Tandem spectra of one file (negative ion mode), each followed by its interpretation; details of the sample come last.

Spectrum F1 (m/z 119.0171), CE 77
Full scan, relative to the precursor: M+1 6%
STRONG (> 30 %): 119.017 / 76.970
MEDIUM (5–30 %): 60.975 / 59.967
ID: Tentative composition C4H7O2S-. Retention 10.3 min.
Annotated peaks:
  60.975: CHOS-
  76.970: CHO2S-
  119.017: C4H7O2S- precursor

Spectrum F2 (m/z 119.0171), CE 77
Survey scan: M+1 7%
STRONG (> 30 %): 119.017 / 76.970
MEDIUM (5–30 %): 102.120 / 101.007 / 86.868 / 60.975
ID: Tentative composition C4H7O2S-. Retention 10.2 min.
Annotated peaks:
  60.975: CHOS-
  76.970: CHO2S-
  101.007: C4H5OS-
  119.017: C4H7O2S- precursor

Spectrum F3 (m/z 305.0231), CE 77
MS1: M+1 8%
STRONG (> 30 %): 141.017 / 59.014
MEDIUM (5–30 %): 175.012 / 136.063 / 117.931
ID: Reads as salt cluster ion (C8H12O8Na3-). A better scan would help confirm this. Retention 10.3 min.

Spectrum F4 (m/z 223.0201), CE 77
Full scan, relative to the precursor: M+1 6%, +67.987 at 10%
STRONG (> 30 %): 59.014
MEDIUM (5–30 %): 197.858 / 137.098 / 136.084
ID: Reads as salt cluster ion (C6H9O6Na2-). A better scan would help confirm this. Retention 10.2 min.

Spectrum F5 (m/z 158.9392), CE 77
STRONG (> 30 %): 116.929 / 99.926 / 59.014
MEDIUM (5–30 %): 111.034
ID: Likely inorganic or metal-containing ion. A better scan would help confirm this. The spectrum may be mixed. Retention 10.4 min.

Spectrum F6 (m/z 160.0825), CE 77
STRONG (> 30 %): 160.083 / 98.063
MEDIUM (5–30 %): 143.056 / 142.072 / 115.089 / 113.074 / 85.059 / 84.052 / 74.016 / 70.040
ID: Mass differences fit NH3 to 143.056, H2O to 142.072. Retention 10.2 min.

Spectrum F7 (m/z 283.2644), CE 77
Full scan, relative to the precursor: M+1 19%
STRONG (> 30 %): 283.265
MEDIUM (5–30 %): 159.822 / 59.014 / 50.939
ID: C18H35O2-; most likely C18H36O2 as [M-H]-. No structure assigned. Retention 10.3 min.

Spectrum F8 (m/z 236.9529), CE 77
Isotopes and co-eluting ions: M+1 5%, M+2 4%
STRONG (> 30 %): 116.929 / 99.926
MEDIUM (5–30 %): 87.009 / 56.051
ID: Likely inorganic or metal-containing ion. A better scan would help confirm this. Retention 10.3 min.

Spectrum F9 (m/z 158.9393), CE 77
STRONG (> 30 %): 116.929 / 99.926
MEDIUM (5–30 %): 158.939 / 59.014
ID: Likely inorganic or metal-containing ion. A better scan would help confirm this. The spectrum may be mixed. Retention 10.2 min.

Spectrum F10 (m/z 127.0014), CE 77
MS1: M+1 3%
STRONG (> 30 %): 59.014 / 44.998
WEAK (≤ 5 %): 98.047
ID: Reads as salt cluster ion (C3H4O4Na-). Retention 10.2 min.

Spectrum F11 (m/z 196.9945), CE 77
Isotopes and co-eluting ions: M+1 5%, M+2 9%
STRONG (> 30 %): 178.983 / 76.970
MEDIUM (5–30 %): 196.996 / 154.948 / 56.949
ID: Likely inorganic or metal-containing ion. A better scan would help confirm this. Retention 10.3 min.

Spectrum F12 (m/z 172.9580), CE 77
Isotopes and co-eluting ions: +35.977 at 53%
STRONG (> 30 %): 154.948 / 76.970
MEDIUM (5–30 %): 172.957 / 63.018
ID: The ion is C2H5O5S2-. A better scan would help confirm this. Retention 10.2 min.
Annotated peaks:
  76.970: CHO2S-
  154.948: C2H3O4S2-
  172.957: C2H5O5S2- precursor

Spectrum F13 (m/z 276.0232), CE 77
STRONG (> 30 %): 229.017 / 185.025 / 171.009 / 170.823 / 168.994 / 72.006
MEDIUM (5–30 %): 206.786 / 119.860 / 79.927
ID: Formula candidates: C14H8ClFNO2-, score 0.18. Retention 10.2 min.

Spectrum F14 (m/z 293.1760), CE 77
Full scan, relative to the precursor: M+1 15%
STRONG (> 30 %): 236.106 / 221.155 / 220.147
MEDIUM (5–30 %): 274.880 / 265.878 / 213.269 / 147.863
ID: Formula candidates: C17H25O4-, score 0.85. Retention 10.2 min.

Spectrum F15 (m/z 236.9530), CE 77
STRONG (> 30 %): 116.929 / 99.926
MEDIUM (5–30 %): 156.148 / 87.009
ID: Likely inorganic or metal-containing ion. A better scan would help confirm this. Retention 10.3 min.

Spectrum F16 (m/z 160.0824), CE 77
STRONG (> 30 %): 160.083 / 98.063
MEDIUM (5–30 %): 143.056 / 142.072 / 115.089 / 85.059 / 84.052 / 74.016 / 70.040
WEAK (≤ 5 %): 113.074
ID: Mass differences fit NH3 to 143.056, H2O to 142.072. Retention 10.3 min.

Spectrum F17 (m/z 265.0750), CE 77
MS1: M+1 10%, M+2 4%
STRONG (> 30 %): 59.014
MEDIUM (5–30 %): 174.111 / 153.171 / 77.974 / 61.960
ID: Tentative composition C10H17O6S-. A better scan would help confirm this. Retention 10.4 min.
Annotated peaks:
  59.014: C2H3O2-

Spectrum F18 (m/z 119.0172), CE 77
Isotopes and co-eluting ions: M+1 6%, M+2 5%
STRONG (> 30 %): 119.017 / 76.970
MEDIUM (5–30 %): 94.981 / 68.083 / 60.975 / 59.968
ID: Tentative composition C4H7O2S-. Class: Sulfonyls. Retention 10.4 min.
Annotated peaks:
  60.975: CHOS-
  76.970: CHO2S-
  119.017: C4H7O2S- precursor

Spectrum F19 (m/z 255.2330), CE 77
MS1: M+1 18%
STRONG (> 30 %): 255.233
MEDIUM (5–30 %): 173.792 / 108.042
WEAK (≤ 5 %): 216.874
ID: The ion is C16H31O2-. Retention 10.2 min.

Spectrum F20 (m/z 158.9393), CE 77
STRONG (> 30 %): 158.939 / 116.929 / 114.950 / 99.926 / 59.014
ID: Likely inorganic or metal-containing ion. The spectrum may be mixed. Retention 10.2 min.

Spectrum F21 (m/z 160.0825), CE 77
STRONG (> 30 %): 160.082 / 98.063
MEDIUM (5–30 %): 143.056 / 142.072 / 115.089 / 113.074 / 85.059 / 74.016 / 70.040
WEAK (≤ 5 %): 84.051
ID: Mass differences fit NH3 to 143.056, H2O to 142.072. Retention 10.4 min.

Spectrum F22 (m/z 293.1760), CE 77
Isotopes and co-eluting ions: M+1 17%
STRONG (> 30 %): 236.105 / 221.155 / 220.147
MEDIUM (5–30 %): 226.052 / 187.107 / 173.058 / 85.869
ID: Formula candidates: C17H25O4-, score 0.83. Retention 10.3 min.

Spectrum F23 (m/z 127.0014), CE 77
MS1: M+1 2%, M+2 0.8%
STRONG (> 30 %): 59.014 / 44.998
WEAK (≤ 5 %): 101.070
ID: Reads as salt cluster ion (C3H4O4Na-). Retention 10.1 min.

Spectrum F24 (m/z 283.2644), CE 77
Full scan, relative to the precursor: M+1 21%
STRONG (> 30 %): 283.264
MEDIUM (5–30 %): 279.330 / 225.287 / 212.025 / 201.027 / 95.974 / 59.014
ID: C18H35O2-; most likely C18H36O2 as [M-H]-. No structure assigned. Retention 10.1 min.

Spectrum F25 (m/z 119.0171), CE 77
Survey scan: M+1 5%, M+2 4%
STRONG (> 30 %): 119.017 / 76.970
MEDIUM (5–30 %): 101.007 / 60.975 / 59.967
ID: Tentative composition C4H7O2S-. Retention 10.2 min.
Annotated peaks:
  60.975: CHOS-
  76.970: CHO2S-
  101.007: C4H5OS-
  119.017: C4H7O2S- precursor

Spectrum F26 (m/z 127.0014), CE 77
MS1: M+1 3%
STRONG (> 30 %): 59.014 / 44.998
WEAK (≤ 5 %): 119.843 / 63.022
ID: Reads as salt cluster ion (C3H4O4Na-). A better scan would help confirm this. Retention 10.4 min.

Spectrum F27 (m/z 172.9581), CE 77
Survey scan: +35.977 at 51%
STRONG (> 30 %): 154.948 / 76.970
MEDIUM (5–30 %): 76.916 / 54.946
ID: The ion is C2H5O5S2-. A better scan would help confirm this. Retention 10.2 min.
Annotated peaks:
  76.970: CHO2S-
  154.948: C2H3O4S2-

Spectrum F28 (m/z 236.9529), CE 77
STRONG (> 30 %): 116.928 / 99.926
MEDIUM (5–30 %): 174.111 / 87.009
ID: Likely inorganic or metal-containing ion. A better scan would help confirm this. Retention 10.4 min.

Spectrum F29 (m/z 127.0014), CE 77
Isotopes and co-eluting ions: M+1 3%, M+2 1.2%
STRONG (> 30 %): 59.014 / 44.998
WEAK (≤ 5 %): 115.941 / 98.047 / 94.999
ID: Reads as salt cluster ion (C3H4O4Na-). Retention 10.2 min.

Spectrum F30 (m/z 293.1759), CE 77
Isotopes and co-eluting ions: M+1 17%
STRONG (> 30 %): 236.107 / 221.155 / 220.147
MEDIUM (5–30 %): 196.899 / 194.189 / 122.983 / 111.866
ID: The ion is C17H25O4-. A better scan would help confirm this. Retention 10.3 min.
Annotated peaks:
  220.147: C14H20O2-•
  221.155: C14H21O2-

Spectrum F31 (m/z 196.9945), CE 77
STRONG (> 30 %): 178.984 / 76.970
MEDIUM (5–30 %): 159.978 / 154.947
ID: Likely inorganic or metal-containing ion. A better scan would help confirm this. Retention 10.1 min.

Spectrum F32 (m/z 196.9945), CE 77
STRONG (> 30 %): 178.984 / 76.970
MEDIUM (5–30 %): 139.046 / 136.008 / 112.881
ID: Tentative composition C5H9O4S2-. Retention 10.4 min.
Structure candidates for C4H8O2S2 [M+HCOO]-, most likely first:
  1,2-dithiane-4,5-diol, OC1CSSCC1O (11%)
  not listed (89%)
Annotated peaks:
  76.970: CHO2S-
  178.984: C5H7O3S2-

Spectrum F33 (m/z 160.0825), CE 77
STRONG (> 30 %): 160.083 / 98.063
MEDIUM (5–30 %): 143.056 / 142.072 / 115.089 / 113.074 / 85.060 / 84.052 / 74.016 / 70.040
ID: Mass differences fit NH3 to 143.056, H2O to 142.072. Retention 10.3 min.

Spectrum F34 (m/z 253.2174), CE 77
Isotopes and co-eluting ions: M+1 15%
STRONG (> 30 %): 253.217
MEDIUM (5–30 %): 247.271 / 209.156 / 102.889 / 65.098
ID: C16H29O2-; most likely C16H30O2 as [M-H]-. No structure assigned. Retention 10.2 min.

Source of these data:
Acquired on: Thermo Orbitrap Exploris 240
Run type: pooled QC
Sample metadata: material: Bacterial cells
Data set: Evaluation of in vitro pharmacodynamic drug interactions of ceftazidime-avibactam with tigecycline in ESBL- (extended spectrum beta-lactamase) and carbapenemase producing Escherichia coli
